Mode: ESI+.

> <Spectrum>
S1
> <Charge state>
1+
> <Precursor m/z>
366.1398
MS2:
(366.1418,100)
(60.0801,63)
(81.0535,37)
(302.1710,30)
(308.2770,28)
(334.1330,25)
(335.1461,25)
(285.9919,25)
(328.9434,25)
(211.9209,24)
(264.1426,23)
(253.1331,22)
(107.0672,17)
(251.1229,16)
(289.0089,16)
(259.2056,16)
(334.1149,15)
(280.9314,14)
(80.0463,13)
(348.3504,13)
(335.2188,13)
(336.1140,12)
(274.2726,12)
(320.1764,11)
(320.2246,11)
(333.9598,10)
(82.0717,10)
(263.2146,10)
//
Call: Neutral losses: CH4O to 334.1149. tR 913 s.

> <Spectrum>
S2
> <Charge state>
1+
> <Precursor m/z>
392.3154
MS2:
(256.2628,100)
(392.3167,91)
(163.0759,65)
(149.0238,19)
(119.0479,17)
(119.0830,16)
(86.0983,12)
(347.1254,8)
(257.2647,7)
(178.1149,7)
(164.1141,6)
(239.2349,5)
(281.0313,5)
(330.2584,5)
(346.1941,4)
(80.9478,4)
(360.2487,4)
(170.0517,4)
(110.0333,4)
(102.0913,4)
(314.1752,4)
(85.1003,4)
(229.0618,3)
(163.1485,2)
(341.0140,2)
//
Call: Tentative composition C24H42NO3+. tR 914 s.
Peak assignments: 119.0479 = C8H7O+ | 149.0238 = C8H5O3+ | 163.0759 = C10H11O2+ | 239.2349 = C16H31O+ | 256.2628 = C16H34NO+ | 392.3167 = C24H42NO3+ (precursor)

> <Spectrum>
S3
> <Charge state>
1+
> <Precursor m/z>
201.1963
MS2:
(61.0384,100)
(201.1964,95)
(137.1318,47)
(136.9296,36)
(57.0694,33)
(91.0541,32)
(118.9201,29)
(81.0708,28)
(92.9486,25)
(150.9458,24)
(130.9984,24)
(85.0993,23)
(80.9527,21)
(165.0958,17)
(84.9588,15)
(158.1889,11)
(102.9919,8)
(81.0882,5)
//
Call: Neutral losses: HNCO to 158.1889. tR 915 s.

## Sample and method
Organism: Mus musculus
Mass spectrometer: 6545 Q-TOF LC/MS
Run details: material: bronchoalveolar lavage fluid; treatment: ARDS, LPS; health: ARDS; extract: chloroform-methanol-water (1:3:1); latitude and longitude as deposited: 40.00 N, 83.02 W
Title: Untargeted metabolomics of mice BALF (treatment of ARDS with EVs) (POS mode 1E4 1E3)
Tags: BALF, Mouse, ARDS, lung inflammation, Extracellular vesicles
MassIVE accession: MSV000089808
